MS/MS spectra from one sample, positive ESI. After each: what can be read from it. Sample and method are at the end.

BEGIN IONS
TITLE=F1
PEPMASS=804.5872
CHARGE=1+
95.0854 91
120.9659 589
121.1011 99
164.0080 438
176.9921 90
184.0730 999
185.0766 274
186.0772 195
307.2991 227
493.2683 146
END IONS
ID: Tentative composition C45H84NNaO7P+. Observed at 3767 s.
Fragment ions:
- 493.2683 C25H43NaO6P+
- 307.2991 C21H39O+
- 176.9921 C3H7NaO5P+
- 164.0080 C2H8NNaO4P+
- 121.1011 C9H13+
- 95.0854 C7H11+

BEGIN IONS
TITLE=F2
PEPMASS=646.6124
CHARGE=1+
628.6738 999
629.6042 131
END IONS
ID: The ion is C42H80NO3+. A better scan would help confirm this. Much of the strong signal is not assigned to this ion. Observed at 3775 s.

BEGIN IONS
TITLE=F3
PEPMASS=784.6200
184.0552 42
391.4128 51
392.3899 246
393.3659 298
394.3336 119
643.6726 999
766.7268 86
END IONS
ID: Tentative composition C45H87NO7P+. Much of the strong signal is not assigned to this ion. Observed at 3776 s.

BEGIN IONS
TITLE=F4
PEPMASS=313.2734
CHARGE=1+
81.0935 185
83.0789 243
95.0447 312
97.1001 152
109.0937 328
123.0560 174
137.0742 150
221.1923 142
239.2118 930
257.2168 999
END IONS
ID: The ion is C19H37O3+. A better scan would help confirm this. Much of the strong signal is not assigned to this ion. Observed at 3830 s.

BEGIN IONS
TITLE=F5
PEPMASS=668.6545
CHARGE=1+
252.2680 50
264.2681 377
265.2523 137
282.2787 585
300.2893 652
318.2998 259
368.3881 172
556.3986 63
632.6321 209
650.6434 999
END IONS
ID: Tentatively the lipid Cer 42:0;O3 (C42H85NO4, [M+H]+). Observed at 3787 s.
Fragment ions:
- 650.6434 C42H84NO3+ (H2O lost)
- 632.6321 C42H82NO2+ (2 H2O lost)
- 368.3881 C24H50NO+
- 318.2998 C18H40NO3+
- 300.2893 C18H38NO2+
- 282.2787 C18H36NO+
- 265.2523 C18H33O+
- 264.2681 C18H34N+
- 252.2680 C17H34N+

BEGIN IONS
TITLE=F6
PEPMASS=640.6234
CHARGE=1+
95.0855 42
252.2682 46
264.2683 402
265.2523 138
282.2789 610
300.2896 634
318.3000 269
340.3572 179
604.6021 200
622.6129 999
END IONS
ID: Tentatively the lipid Cer 40:0;O3 (C40H81NO4, [M+H]+). Observed at 3801 s.
Fragment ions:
- 622.6129 C40H80NO3+ (H2O lost)
- 604.6021 C40H78NO2+ (2 H2O lost)
- 340.3572 C22H46NO+
- 318.3000 C18H40NO3+
- 300.2896 C18H38NO2+
- 282.2789 C18H36NO+
- 265.2523 C18H33O+
- 264.2683 C18H34N+
- 252.2682 C17H34N+
- 95.0855 C7H11+

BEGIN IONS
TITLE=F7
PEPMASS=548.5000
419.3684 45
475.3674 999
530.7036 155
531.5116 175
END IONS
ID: Tentative composition C35H66NO3+. A better scan would help confirm this. Much of the strong signal is not assigned to this ion. Observed at 3779 s.

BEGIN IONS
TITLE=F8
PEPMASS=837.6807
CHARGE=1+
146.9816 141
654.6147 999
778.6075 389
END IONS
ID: Likely the lipid SM 42:1;O2 (C47H95N2O6P, [M+Na]+). Observed at 3820 s.
Fragment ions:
- 778.6075 C44H86NNaO6P+ (C3H9N lost)
- 146.9816 C2H5NaO4P+

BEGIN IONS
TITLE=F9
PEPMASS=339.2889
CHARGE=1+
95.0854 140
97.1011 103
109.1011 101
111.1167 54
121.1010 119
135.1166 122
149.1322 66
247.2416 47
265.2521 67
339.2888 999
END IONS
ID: Ion C21H39O3+, likely [M+H-H2O]+ of C21H40O4; structure open. Observed at 3838 s.
Fragment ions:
- 339.2888 C21H39O3+ (precursor)
- 265.2521 C18H33O+ (C3H6O2 lost)
- 247.2416 C18H31+ (C3H8O3 lost)
- 149.1322 C11H17+ (C10H22O3 lost)
- 135.1166 C10H15+
- 121.1010 C9H13+
- 111.1167 C8H15+
- 109.1011 C8H13+
- 97.1011 C7H13+
- 95.0854 C7H11+

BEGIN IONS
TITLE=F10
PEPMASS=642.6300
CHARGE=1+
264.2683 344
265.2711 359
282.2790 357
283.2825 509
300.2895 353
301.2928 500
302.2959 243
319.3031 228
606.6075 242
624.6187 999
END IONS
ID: Tentative composition C40H82NO4+. The selected precursor is its M+2 isotope peak. Observed at 3803 s.

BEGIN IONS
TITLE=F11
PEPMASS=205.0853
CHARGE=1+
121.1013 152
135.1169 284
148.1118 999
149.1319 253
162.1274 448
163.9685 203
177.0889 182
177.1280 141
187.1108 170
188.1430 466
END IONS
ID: Tentative composition C12H13O3+. A better scan would help confirm this. Observed at 3772 s.

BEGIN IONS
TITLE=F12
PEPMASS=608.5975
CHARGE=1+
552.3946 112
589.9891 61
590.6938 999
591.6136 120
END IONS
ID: The ion is C39H78NO3+. A better scan would help confirm this. Much of the strong signal is not assigned to this ion. Observed at 3808 s.

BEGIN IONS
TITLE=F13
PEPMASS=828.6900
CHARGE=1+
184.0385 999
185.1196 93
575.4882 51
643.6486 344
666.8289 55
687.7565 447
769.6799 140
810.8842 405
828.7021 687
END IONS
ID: Tentative composition C48H94NO9+. Another ion of the same compound would help confirm this. Observed at 3810 s.

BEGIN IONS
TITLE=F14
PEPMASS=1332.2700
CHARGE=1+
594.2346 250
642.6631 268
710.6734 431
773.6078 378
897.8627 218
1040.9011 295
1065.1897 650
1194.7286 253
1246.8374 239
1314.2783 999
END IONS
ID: Tentative composition C84H167N2O8+. Another ion of the same compound would help confirm this. Observed at 3802 s.

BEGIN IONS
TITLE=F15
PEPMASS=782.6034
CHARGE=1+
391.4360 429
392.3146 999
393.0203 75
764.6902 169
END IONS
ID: Tentative composition C45H85NO7P+. Observed at 3769 s.
Fragment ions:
- 392.3146 C24H42NO3+

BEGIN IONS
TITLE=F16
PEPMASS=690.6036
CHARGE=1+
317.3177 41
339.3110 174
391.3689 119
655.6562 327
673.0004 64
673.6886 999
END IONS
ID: The ion is C43H80NO5+. A better scan would help confirm this. Much of the strong signal is not assigned to this ion. Observed at 3819 s.

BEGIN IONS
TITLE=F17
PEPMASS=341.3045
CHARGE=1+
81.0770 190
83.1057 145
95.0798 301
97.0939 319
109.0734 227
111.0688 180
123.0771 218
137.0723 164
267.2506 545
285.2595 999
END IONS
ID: The ion is C21H41O3+. A better scan would help confirm this. Much of the strong signal is not assigned to this ion. Observed at 3836 s.

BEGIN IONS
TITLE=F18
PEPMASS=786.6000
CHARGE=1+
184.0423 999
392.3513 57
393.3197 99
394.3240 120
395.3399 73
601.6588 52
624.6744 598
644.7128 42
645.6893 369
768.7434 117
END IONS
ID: Tentative composition C44H85NO8P+. A better scan would help confirm this. Observed at 3764 s.

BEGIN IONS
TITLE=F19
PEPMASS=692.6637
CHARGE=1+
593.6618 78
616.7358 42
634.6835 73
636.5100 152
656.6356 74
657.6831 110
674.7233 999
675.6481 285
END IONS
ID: Reads as inorganic or metal-containing ion. Observed at 3812 s.

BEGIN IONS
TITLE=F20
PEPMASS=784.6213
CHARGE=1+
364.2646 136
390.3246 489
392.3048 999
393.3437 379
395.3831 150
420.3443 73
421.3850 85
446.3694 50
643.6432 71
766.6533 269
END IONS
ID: Ion C45H87NO7P+, likely [M+H-H2O]+ of C45H88NO8P; structure open. Observed at 3839 s.
Fragment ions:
- 364.2646 C25H34NO+

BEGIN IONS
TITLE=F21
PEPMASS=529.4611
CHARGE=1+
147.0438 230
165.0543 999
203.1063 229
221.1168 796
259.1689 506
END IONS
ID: Tentatively CCCCCCCCCCCCCCCCCCOC(=O)C=Cc1cc(C(C)(C)C)c(O)c(C(C)(C)C)c1 or a related isomer (C35H60O3, [M+H]+). Likely class: Fatty Acyls. Observed at 3833 s.
Fragment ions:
- 259.1689 C17H23O2+
- 221.1168 C13H17O3+
- 203.1063 C13H15O2+
- 165.0543 C9H9O3+
- 147.0438 C9H7O2+
Candidates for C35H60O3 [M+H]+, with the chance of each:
- 0.70 CCCCCCCCCCCCCCCCCCOC(=O)C=Cc1cc(C(C)(C)C)c(O)c(C(C)(C)C)c1
- 0.30 none of these

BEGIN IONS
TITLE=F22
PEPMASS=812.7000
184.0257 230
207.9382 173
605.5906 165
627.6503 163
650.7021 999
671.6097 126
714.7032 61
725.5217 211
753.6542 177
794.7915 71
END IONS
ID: Tentative composition C48H94NO8+. A better scan would help confirm this. Observed at 3772 s.

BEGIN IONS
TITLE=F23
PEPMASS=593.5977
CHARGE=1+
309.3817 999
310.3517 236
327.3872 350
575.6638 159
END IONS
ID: The ion is C38H77N2O2+. A better scan would help confirm this. Much of the strong signal is not assigned to this ion. Observed at 3809 s.

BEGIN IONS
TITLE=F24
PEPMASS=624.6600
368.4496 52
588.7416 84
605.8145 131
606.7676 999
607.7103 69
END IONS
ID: Reads as inorganic or metal-containing ion. Observed at 3822 s.

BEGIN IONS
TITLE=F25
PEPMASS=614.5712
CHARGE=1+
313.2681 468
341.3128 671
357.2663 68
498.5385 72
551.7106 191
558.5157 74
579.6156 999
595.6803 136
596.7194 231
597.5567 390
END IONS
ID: Tentative composition C37H76NO5+. Much of the strong signal is not assigned to this ion. Observed at 3839 s.

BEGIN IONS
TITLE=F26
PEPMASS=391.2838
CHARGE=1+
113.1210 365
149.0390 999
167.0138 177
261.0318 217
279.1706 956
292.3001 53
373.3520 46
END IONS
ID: Reads as siloxane background ion. Observed at 3834 s.

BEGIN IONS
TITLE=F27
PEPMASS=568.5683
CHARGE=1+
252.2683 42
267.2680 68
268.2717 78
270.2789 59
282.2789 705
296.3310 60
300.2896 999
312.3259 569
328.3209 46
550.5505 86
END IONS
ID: Likely the lipid Cer 36:0;O2 (C36H73NO3, [M+H]+). Observed at 3824 s.
Fragment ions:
- 328.3209 C20H42NO2+
- 312.3259 C20H42NO+
- 300.2896 C18H38NO2+
- 296.3310 C20H42N+
- 282.2789 C18H36NO+
- 270.2789 C17H36NO+
- 267.2680 C18H35O+
- 252.2683 C17H34N+

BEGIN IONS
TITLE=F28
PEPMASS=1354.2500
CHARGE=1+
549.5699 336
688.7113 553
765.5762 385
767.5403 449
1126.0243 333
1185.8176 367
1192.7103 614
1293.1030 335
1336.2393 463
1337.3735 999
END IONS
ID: Tentative composition C84H166N2NaO8+. Another ion of the same compound would help confirm this. Much of the strong signal is not assigned to this ion. Observed at 3804 s.

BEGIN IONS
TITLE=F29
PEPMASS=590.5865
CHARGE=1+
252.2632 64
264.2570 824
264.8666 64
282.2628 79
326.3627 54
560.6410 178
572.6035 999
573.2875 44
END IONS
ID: Tentative composition C39H76NO2+. Much of the strong signal is not assigned to this ion. Observed at 3807 s.

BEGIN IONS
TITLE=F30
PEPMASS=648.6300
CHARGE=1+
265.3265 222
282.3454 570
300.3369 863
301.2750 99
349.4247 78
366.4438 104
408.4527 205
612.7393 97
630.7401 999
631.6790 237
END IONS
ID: The ion is C42H82NO3+. A better scan would help confirm this. Much of the strong signal is not assigned to this ion. Observed at 3799 s.

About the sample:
Species: Homo sapiens
Instrument: LTQ Orbitrap Velos
Sample metadata: treatment: icMERS-CoV infection; time: 0 h; method: lipidomics, positive mode, LTQ Orbitrap Velos, HSS T3 column; extract: MPLEx chloroform/methanol, organic phase; material: primary human airway epithelial cells
Dataset: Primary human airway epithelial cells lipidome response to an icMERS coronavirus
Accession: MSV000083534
